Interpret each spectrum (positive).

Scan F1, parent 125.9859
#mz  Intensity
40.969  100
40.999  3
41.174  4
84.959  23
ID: Reads as inorganic or metal-containing ion. This scan alone may not settle the call. Estimated probability 0.73. Elutes at 2.8 min.

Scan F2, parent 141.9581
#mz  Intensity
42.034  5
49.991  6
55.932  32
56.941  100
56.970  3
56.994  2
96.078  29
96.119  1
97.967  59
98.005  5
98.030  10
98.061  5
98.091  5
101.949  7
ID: Reads as inorganic or metal-containing ion. Estimated probability 0.80. Elutes at 2.9 min.

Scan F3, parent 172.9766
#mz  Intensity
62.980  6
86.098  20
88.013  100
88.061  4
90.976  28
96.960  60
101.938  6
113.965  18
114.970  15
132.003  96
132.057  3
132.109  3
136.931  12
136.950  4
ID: Reads as inorganic or metal-containing ion. This scan alone may not settle the call. Estimated probability 0.78. Elutes at 3.1 min.

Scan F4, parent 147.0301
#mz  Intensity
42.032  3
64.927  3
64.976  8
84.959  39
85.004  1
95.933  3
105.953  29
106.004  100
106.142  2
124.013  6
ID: Reads as inorganic or metal-containing ion. This scan alone may not settle the call. Estimated probability 0.71. Elutes at 3.2 min.

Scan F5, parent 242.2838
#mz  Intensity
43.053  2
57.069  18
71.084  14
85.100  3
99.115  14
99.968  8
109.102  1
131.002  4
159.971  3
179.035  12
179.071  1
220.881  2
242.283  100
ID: Composition C16H36N+; not identified further. Elutes at 3.3 min.

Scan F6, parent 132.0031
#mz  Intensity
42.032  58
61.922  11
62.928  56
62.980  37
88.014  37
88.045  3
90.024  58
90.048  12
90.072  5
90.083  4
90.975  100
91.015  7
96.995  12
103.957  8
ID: Reads as inorganic or metal-containing ion. This scan alone may not settle the call. Estimated probability 0.71. Elutes at 3.3 min.

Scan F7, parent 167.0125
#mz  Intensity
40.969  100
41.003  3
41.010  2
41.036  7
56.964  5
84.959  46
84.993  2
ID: Reads as inorganic or metal-containing ion. Estimated probability 0.80. Elutes at 3.3 min.

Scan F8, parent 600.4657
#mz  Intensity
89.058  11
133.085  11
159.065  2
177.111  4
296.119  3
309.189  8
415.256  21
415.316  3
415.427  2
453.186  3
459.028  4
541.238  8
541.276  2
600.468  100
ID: Tentative composition C30H66NO10+. This scan alone may not settle the call. Elutes at 3.4 min.

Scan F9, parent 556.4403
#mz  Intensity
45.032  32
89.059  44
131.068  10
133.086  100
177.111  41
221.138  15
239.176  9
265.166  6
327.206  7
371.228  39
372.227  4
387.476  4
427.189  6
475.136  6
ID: Likely Octaethylene glycol monododecyl ether, CCCCCCCCCCCCOCCOCCOCCOCCOCCOCCOCCOCCO or a close isomer (C28H58O9, [M+NH4]+). Estimated probability 0.72. Elutes at 3.4 min.
Fragment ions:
  371.228 C16H35O9+
  221.138 C10H21O5+
  177.111 C8H17O4+
  133.086 C6H13O3+
  89.059 C4H9O2+
  45.032 C2H5O+
Possible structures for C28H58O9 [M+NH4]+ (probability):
  Octaethylene glycol monododecyl ether, CCCCCCCCCCCCOCCOCCOCCOCCOCCOCCOCCOCCO, p=72%
  other, p=28%

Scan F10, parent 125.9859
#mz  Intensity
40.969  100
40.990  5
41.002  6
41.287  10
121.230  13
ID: Reads as inorganic or metal-containing ion. This scan alone may not settle the call. Estimated probability 0.60. Elutes at 3.5 min.

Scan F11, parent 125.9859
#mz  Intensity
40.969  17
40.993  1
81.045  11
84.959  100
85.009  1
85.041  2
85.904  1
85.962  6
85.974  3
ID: Reads as inorganic or metal-containing ion. Estimated probability 0.80. Elutes at 3.6 min.

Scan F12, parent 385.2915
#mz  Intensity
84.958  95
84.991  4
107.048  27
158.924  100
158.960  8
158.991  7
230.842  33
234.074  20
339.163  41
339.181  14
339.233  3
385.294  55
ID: Composition C20H42NaO5+; not identified further. This ion alone may not settle the call. Much of the strong signal is not assigned to this ion. Elutes at 3.7 min.

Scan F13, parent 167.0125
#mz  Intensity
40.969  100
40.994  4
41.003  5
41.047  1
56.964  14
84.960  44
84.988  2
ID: Reads as inorganic or metal-containing ion. Estimated probability 0.80. Elutes at 3.8 min.

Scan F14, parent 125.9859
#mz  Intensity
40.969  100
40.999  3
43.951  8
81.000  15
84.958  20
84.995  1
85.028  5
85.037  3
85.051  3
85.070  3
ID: Reads as inorganic or metal-containing ion. Estimated probability 0.80. Elutes at 4.0 min.

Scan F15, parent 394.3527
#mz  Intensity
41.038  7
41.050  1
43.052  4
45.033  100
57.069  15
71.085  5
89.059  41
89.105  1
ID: Tentative composition C21H48NO5+. This ion alone may not settle the call. Estimated probability 0.79. Elutes at 4.1 min.
Fragment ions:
  71.085 C5H11+
  57.069 C4H9+
  45.033 C2H5O+
  41.038 C3H5+

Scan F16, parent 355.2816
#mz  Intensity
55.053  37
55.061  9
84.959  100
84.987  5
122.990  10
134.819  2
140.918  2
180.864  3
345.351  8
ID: Tentative composition C21H39O4+. This scan alone may not settle the call. Much of the strong signal is not assigned to this ion. Elutes at 4.1 min.

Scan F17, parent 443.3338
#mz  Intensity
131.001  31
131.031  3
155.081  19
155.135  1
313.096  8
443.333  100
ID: Composition C23H48NaO6+; not identified further. This ion alone may not settle the call. Elutes at 4.1 min.

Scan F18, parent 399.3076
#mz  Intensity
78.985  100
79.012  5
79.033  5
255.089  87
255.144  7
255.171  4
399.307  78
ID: Tentative composition C21H44NaO5+. This ion alone may not settle the call. Much of the strong signal is not assigned to this ion. Elutes at 4.1 min.

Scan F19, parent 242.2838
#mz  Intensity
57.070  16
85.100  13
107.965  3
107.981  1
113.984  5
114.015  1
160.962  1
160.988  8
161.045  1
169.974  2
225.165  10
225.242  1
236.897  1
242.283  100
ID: Composition C16H36N+; not identified further. Elutes at 4.2 min.

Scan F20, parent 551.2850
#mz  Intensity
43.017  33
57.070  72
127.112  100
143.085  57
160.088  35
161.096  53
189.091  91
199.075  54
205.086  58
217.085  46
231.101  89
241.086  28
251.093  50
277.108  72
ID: Ion C29H43O10+, likely [M+H]+ of C29H42O10; structure open. Estimated probability 0.81. Elutes at 4.2 min.
Fragment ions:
  277.108 C15H17O5+
  241.086 C15H13O3+
  231.101 C14H15O3+
  217.085 C13H13O3+
  205.086 C12H13O3+
  199.075 C13H11O2+
  189.091 C12H13O2+
  161.096 C11H13O+
  160.088 C11H12O+•
  143.085 C11H11+
  127.112 C8H15O+
  57.070 C4H9+
  43.017 C2H3O+
Possible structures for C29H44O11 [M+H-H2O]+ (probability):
  CCCCCCCC(=O)OC1C(O)C(C)=C2C1C(C)(OC(C)=O)CC(OC(=O)CCC)C1(O)C2OC(=O)C1(C)O, p=11%
  other, p=89%

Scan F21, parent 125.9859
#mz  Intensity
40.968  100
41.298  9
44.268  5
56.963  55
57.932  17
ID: Reads as inorganic or metal-containing ion. This scan alone may not settle the call. Estimated probability 0.56. Elutes at 4.3 min.

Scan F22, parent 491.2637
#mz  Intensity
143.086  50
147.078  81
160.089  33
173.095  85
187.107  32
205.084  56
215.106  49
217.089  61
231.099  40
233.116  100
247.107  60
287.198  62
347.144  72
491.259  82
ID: Tentative composition C27H39O8+. This scan alone may not settle the call. Estimated probability 0.78. Elutes at 4.3 min.
Fragment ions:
  491.259 C27H39O8+ (precursor)
  287.198 C19H27O2+
  233.116 C14H17O3+
  215.106 C14H15O2+
  205.084 C12H13O3+
  173.095 C12H13O+
  160.089 C11H12O+•
  143.086 C11H11+

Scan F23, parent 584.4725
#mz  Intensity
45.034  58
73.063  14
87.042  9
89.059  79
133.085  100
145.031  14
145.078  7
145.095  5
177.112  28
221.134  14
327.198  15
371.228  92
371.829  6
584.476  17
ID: [M+NH4]+ of C30H62O9; a weak lead is CCCCCCCCCCCCCCOCCOCCOCCOCCOCCOCCOCCOCCO or something close to it. Estimated probability 0.55. Elutes at 4.3 min.
Fragment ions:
  584.476 C30H66NO9+ (precursor)
  371.228 C16H35O9+
  177.112 C8H17O4+
  133.085 C6H13O3+
  89.059 C4H9O2+
  73.063 C4H9O+
  45.034 C2H5O+
Possible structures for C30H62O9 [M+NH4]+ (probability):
  CCCCCCCCCCCCCCOCCOCCOCCOCCOCCOCCOCCOCCO, p=55%
  other, p=45%

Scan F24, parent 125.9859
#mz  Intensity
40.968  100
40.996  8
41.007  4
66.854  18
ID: Reads as inorganic or metal-containing ion. This scan alone may not settle the call. Estimated probability 0.68. Elutes at 4.4 min.

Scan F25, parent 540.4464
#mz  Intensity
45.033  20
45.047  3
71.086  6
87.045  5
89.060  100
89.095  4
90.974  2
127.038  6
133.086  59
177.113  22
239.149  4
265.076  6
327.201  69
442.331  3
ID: [M+NH4]+ of C28H58O8; a weak lead is CCCCCCCCCCCCCCOCCOCCOCCOCCOCCOCCOCCO or something close to it. Likely class: Organooxygen compounds. Estimated probability 0.59. Elutes at 4.4 min.
Fragment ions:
  327.201 C14H31O8+
  127.038 C6H7O3+
  89.095 C5H13O+
  87.045 C4H7O2+
  71.086 C5H11+
  45.033 C2H5O+
Possible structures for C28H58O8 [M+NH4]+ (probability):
  CCCCCCCCCCCCCCOCCOCCOCCOCCOCCOCCOCCO, p=59%
  other, p=41%

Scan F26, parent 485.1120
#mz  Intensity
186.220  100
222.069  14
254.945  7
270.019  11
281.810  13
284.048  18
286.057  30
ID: Tentative composition C23H21F3N2NaO3S+. This ion alone may not settle the call. Much of the strong signal is not assigned to this ion. Elutes at 4.5 min.

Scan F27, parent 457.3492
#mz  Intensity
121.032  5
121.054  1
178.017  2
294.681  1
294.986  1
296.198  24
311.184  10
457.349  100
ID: Composition C24H50NaO6+; not identified further. This ion alone may not settle the call. Elutes at 4.5 min.

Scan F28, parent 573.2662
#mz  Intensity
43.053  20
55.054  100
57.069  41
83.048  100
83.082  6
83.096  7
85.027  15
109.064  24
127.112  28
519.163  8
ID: [M+Na]+ of C29H42O10, probably Neohelmanthicin B, CC=C(C)C(=O)OC(c1cc(OC)c2c(c1)OCO2)C(C)OC(=O)C(C)(O)C(C)OC(=O)CCCCCCC. Estimated probability 0.74. Elutes at 4.5 min.
Fragment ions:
  127.112 C8H15O+ from *C(=O)CCCCCCC
  109.064 C7H9O+
  85.027 C4H5O2+
  83.048 C5H7O+ from *C(=O)C(C)=CC
  57.069 C4H9+
  55.054 C4H7+
Possible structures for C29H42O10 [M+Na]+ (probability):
  Neohelmanthicin B, CC=C(C)C(=O)OC(c1cc(OC)c2c(c1)OCO2)C(C)OC(=O)C(C)(O)C(C)OC(=O)CCCCCCC, p=74%
  other, p=26%

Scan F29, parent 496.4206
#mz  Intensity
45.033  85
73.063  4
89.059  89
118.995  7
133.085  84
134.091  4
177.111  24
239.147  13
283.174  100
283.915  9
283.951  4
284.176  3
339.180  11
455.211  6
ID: Tentative composition C26H58NO7+. Estimated probability 0.67. Elutes at 4.5 min.
Fragment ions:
  283.174 C12H27O7+
  239.147 C10H23O6+
  45.033 C2H5O+
Possible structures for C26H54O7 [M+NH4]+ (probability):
  3,6,9,12,15,18-Hexaoxadotriacontan-1-ol, CCCCCCCCCCCCCCOCCOCCOCCOCCOCCOCCO, p=17%
  CCCCCCCCCCCCC(C)OCCOCCOCCOCCOCCOCCO (in silico), p=7%
  other, p=76%

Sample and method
Organism: Thapsia garganica
Preparation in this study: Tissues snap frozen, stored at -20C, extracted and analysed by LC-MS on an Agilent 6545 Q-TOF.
Project: Thapsia Chemical Defense
Accession: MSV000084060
